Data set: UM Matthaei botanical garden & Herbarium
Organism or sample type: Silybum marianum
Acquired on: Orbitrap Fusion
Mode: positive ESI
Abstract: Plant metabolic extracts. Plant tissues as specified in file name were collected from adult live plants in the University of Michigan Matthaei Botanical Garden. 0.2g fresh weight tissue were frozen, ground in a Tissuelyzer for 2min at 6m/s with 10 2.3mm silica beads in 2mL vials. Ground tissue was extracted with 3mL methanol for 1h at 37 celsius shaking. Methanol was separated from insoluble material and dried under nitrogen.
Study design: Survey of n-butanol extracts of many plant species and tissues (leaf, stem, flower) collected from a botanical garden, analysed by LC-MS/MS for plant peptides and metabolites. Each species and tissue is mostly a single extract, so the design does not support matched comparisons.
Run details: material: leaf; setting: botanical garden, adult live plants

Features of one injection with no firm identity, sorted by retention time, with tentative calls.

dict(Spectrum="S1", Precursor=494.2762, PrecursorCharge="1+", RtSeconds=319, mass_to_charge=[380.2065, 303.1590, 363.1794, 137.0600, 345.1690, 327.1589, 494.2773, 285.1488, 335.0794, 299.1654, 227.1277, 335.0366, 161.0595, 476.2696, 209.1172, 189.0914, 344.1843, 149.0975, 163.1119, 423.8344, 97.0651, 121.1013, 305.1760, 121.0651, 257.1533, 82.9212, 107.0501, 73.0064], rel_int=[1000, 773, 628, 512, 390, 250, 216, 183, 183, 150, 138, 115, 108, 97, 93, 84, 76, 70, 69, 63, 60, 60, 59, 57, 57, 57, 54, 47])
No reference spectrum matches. Ranked ion formulas (unconfirmed): C26H40NO8+ (77% of fragment height). If right, neutral C26H39NO8, [M+H]+. Under C26H40NO8+: fragment formulas: 380.2065 C20H30NO6+, 363.1794 C20H27O6+, 345.1690 C20H25O5+, 344.1843 C20H26NO4+, 305.1760 C18H25O4+, 303.1590 C18H23O4+, 299.1654 C19H23O3+, 285.1488 C18H21O3+, 257.1533 C17H21O2+, 227.1277 C12H19O4+, 209.1172 C12H17O3+, 189.0914 C12H13O2+, 163.1119 C11H15O+, 161.0595 C10H9O2+, 137.0600 C8H9O2+, 121.1013 C9H13+, 121.0651 C8H9O+, 107.0501 C7H7O+, 97.0651 C6H9O+.

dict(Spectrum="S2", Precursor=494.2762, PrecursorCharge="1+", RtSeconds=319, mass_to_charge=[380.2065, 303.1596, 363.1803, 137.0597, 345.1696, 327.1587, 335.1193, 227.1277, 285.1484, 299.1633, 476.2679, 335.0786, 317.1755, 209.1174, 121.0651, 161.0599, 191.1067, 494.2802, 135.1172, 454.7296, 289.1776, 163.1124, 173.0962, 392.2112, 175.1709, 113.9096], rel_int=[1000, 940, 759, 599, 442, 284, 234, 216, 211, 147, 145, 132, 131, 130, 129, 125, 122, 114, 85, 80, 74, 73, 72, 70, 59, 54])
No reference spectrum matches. No formula scored well. Precursor loses H2O to 476.2679. By mass alone: 163.1124 C11H15O+, 135.1172 C10H15+, 121.0651 C8H9O+.

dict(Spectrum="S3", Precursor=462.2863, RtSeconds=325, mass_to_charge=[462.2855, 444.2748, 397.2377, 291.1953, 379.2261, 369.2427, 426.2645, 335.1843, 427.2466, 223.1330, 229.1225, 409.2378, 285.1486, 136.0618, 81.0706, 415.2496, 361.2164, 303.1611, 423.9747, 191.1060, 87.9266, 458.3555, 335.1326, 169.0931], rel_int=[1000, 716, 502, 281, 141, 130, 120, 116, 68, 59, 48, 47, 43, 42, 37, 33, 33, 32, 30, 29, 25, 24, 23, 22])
Ion formula probably C26H40NO6+. A better scan would help confirm this.
Peak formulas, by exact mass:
m/z 81.0706 C6H9+
m/z 223.1330 C13H19O3+
m/z 229.1225 C15H17O2+
m/z 285.1486 C18H21O3+
m/z 291.1953 C18H27O3+
m/z 335.1843 C19H27O5+
m/z 361.2164 C25H29O2+
m/z 369.2427 C24H33O3+ loss of C2H7NO3
m/z 379.2261 C25H31O3+ loss of CH9NO3
m/z 397.2377 C25H33O4+ loss of CH7NO2
m/z 409.2378 C26H33O4+ loss of 2 H2O + NH3
m/z 415.2496 C25H35O5+ loss of CH5NO
m/z 426.2645 C26H36NO4+ loss of 2 H2O
m/z 427.2466 C26H35O5+ loss of H2O + NH3
m/z 444.2748 C26H38NO5+ loss of H2O
m/z 462.2855 precursor

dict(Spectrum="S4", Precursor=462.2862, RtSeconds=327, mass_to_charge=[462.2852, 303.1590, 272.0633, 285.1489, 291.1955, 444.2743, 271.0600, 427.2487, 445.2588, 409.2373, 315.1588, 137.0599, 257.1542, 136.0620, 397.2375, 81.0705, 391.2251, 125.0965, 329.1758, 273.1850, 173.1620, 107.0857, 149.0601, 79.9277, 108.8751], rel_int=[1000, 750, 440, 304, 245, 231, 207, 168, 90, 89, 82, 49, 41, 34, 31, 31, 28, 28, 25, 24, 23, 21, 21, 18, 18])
Ion formula probably C26H40NO6+.
Peak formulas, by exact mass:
m/z 81.0705 C6H9+
m/z 137.0599 C8H9O2+
m/z 257.1542 C17H21O2+
m/z 285.1489 C18H21O3+
m/z 291.1955 C18H27O3+
m/z 303.1590 C18H23O4+
m/z 315.1588 C19H23O4+
m/z 397.2375 C25H33O4+ loss of CH7NO2
m/z 409.2373 C26H33O4+ loss of 2 H2O + NH3
m/z 427.2487 C26H35O5+ loss of H2O + NH3
m/z 444.2743 C26H38NO5+ loss of H2O
m/z 445.2588 C26H37O6+ loss of NH3
m/z 462.2852 precursor

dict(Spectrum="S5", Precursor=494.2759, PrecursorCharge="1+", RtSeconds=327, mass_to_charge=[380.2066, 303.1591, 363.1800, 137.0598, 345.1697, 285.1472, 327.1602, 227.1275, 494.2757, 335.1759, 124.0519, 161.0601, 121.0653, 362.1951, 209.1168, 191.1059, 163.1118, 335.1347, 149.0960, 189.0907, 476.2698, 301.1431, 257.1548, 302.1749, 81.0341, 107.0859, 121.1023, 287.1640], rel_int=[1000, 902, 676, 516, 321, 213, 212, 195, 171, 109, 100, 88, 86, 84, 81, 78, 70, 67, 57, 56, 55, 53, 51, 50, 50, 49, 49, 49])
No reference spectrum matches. No formula scored well. By mass alone: 121.0653 C8H9O+, 81.0341 C5H5O+.

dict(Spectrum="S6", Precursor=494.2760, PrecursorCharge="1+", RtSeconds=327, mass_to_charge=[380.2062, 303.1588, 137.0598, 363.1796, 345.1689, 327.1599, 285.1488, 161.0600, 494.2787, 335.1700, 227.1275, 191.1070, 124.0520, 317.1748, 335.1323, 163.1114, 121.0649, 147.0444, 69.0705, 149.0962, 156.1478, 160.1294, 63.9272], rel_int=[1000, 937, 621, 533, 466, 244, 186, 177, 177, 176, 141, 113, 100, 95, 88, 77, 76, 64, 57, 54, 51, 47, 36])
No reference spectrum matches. Ranked ion formulas (unconfirmed): C26H40NO8+ (89% of fragment height). Under C26H40NO8+: assigned ions: 380.2062 C20H30NO6+, 363.1796 C20H27O6+, 345.1689 C20H25O5+, 335.1700 C15H27O8+, 317.1748 C19H25O4+, 303.1588 C18H23O4+, 285.1488 C18H21O3+, 227.1275 C12H19O4+, 191.1070 C12H15O2+, 163.1114 C11H15O+, 161.0600 C10H9O2+, 149.0962 C10H13O+, 147.0444 C9H7O2+, 137.0598 C8H9O2+, 121.0649 C8H9O+, 69.0705 C5H9+.

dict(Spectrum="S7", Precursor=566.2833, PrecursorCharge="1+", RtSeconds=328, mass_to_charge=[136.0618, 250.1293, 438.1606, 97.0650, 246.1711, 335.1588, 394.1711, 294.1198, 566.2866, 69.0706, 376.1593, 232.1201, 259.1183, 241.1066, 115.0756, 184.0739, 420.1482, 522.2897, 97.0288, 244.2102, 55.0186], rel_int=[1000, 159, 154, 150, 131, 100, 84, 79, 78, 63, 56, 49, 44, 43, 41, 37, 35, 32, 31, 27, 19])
Ion formula probably C25H44NO13+. A better scan would help confirm this.

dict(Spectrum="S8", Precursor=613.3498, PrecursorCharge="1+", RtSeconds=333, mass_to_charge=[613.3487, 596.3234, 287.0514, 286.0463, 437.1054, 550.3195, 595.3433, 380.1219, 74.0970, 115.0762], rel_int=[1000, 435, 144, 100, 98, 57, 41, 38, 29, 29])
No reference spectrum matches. Ranked ion formulas (unconfirmed): C34H49N2O8+ (80% of fragment height). Precursor loses NH3 to 596.3234. By mass alone: 115.0762 C6H11O2+, 74.0970 C4H12N+.

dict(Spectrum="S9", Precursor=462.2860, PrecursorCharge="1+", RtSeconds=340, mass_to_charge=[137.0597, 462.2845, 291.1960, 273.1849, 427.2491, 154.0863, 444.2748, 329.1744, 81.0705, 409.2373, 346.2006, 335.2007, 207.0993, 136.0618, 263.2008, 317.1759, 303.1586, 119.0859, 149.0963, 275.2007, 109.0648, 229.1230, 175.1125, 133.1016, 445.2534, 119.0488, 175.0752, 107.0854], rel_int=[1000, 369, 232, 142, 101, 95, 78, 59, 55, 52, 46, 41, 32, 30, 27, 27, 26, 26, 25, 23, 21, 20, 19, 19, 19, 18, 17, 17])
Ion formula probably C26H40NO6+. A better scan would help confirm this.
Peak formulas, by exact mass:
m/z 81.0705 C6H9+
m/z 137.0597 C8H9O2+
m/z 154.0863 C8H12NO2+
m/z 273.1849 C18H25O2+
m/z 291.1960 C18H27O3+
m/z 329.1744 C20H25O4+
m/z 335.2007 C23H27O2+
m/z 346.2006 C20H28NO4+
m/z 409.2373 C26H33O4+ loss of 2 H2O + NH3
m/z 427.2491 C26H35O5+ loss of H2O + NH3
m/z 444.2748 C26H38NO5+ loss of H2O
m/z 462.2845 precursor

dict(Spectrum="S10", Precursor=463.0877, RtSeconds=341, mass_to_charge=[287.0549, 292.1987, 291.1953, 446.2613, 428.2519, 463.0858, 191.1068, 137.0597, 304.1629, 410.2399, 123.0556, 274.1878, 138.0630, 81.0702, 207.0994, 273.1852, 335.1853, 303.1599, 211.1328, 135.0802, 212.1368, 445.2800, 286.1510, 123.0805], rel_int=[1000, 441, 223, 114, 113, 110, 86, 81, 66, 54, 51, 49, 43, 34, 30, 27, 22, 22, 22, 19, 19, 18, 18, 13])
[M+H]+ of C21H18O12; a weak lead is Luteolin 7-glucuronide, O=C(O)C1OC(Oc2cc(O)c3c(=O)cc(-c4ccc(O)c(O)c4)oc3c2)C(O)C(O)C1O or something close to it.
Peak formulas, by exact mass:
m/z 137.0597 C8H9O2+
m/z 287.0549 C15H11O6+
m/z 463.0858 precursor
Structure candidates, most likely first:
Scutellarein-7-glucuronide, O=C(O)C1OC(Oc2cc3oc(-c4ccc(O)cc4)cc(=O)c3c(O)c2O)C(O)C(O)C1O as [M+H]+, p=0.17
Luteolin 7-glucuronide, O=C(O)C1OC(Oc2cc(O)c3c(=O)cc(-c4ccc(O)c(O)c4)oc3c2)C(O)C(O)C1O as [M+H]+, p=0.13
O=C(O)C1OC(Oc2cc3c(O)cc(O)cc3[o+]c2-c2ccc(O)c(O)c2)C(O)C(O)C1O as [M]+, p=0.07
O=C(O)C1OC(Oc2cc(O)c3cc(O)c(-c4ccc(O)c(O)c4)[o+]c3c2)C(O)C(O)C1O as [M]+, p=0.06
something else, p=0.57

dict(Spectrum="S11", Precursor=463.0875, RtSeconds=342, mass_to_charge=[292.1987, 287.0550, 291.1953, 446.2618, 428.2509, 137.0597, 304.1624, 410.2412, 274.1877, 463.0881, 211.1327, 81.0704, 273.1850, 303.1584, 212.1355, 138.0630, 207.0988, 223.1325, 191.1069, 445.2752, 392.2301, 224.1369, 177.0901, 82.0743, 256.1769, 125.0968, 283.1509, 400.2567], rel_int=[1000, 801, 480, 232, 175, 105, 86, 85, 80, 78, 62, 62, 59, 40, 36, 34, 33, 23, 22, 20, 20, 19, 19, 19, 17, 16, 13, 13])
The ion is C21H19O12+.

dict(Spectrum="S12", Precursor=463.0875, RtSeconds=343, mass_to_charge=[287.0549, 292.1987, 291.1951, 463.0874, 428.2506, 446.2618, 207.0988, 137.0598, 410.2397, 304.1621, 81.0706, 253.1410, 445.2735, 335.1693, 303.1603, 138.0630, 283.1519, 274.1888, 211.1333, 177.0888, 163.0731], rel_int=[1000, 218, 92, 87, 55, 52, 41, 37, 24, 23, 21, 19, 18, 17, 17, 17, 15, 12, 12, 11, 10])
[M+H]+ of C21H18O12; a weak lead is Luteolin 7-glucuronide, O=C(O)C1OC(Oc2cc(O)c3c(=O)cc(-c4ccc(O)c(O)c4)oc3c2)C(O)C(O)C1O or something close to it.
Peak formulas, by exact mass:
m/z 287.0549 C15H11O6+
m/z 463.0874 precursor
Structure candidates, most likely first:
Scutellarein-7-glucuronide, O=C(O)C1OC(Oc2cc3oc(-c4ccc(O)cc4)cc(=O)c3c(O)c2O)C(O)C(O)C1O as [M+H]+, p=0.17
Luteolin 7-glucuronide, O=C(O)C1OC(Oc2cc(O)c3c(=O)cc(-c4ccc(O)c(O)c4)oc3c2)C(O)C(O)C1O as [M+H]+, p=0.13
O=C(O)C1OC(Oc2cc3c(O)cc(O)cc3[o+]c2-c2ccc(O)c(O)c2)C(O)C(O)C1O as [M]+, p=0.07
O=C(O)C1OC(Oc2cc(O)c3cc(O)c(-c4ccc(O)c(O)c4)[o+]c3c2)C(O)C(O)C1O as [M]+, p=0.06
something else, p=0.57

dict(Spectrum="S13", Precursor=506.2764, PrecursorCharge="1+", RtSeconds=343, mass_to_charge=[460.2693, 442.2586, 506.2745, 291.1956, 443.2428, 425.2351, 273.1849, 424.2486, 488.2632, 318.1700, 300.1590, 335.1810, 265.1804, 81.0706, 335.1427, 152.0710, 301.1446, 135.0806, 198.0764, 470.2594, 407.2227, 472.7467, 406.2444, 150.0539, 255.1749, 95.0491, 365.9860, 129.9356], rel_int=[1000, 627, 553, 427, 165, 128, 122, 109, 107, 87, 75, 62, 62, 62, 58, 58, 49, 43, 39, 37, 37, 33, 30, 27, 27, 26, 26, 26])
Ion formula probably C27H40NO8+.
Peak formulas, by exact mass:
m/z 81.0706 C6H9+
m/z 135.0806 C9H11O+
m/z 152.0710 C8H10NO2+
m/z 265.1804 C16H25O3+
m/z 273.1849 C18H25O2+
m/z 291.1956 C18H27O3+
m/z 300.1590 C18H22NO3+
m/z 301.1446 C18H21O4+
m/z 318.1700 C18H24NO4+
m/z 424.2486 C26H34NO4+ loss of CH6O4
m/z 442.2586 C26H36NO5+ loss of CH2O2 + H2O
m/z 443.2428 C26H35O6+ loss of CH5NO2
m/z 460.2693 C26H38NO6+ loss of CH2O2
m/z 488.2632 C27H38NO7+ loss of H2O
m/z 506.2745 precursor

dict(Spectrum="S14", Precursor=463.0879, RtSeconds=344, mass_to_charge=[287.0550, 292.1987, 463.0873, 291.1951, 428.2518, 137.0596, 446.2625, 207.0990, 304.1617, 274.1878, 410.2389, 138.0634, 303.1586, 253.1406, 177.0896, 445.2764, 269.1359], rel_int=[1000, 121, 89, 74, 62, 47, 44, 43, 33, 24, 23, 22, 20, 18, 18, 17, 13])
[M+H]+ of C21H18O12; a weak lead is Luteolin 7-glucuronide, O=C(O)C1OC(Oc2cc(O)c3c(=O)cc(-c4ccc(O)c(O)c4)oc3c2)C(O)C(O)C1O or something close to it.
Peak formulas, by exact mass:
m/z 137.0596 C8H9O2+
m/z 287.0550 C15H11O6+
m/z 463.0873 precursor
Structure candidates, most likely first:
Scutellarein-7-glucuronide, O=C(O)C1OC(Oc2cc3oc(-c4ccc(O)cc4)cc(=O)c3c(O)c2O)C(O)C(O)C1O as [M+H]+, p=0.17
Luteolin 7-glucuronide, O=C(O)C1OC(Oc2cc(O)c3c(=O)cc(-c4ccc(O)c(O)c4)oc3c2)C(O)C(O)C1O as [M+H]+, p=0.13
O=C(O)C1OC(Oc2cc3c(O)cc(O)cc3[o+]c2-c2ccc(O)c(O)c2)C(O)C(O)C1O as [M]+, p=0.07
O=C(O)C1OC(Oc2cc(O)c3cc(O)c(-c4ccc(O)c(O)c4)[o+]c3c2)C(O)C(O)C1O as [M]+, p=0.06
something else, p=0.57

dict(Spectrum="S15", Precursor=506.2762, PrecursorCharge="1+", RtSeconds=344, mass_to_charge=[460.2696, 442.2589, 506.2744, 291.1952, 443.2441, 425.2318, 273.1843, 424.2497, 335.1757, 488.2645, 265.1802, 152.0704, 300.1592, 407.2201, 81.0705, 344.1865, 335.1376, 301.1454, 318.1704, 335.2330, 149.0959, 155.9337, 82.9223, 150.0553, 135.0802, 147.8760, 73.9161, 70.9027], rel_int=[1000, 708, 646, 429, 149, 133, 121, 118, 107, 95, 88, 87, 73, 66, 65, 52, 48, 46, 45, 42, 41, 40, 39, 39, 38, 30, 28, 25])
Ion formula probably C27H40NO8+.
Peak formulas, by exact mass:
m/z 81.0705 C6H9+
m/z 149.0959 C10H13O+
m/z 152.0704 C8H10NO2+
m/z 265.1802 C16H25O3+
m/z 273.1843 C18H25O2+
m/z 291.1952 C18H27O3+
m/z 300.1592 C18H22NO3+
m/z 318.1704 C18H24NO4+
m/z 344.1865 C20H26NO4+
m/z 407.2201 C26H31O4+ loss of CH9NO4
m/z 424.2497 C26H34NO4+ loss of CH6O4
m/z 425.2318 C26H33O5+ loss of CH7NO3
m/z 442.2589 C26H36NO5+ loss of CH2O2 + H2O
m/z 443.2441 C26H35O6+ loss of CH5NO2
m/z 460.2696 C26H38NO6+ loss of CH2O2
m/z 488.2645 C27H38NO7+ loss of H2O
m/z 506.2744 precursor
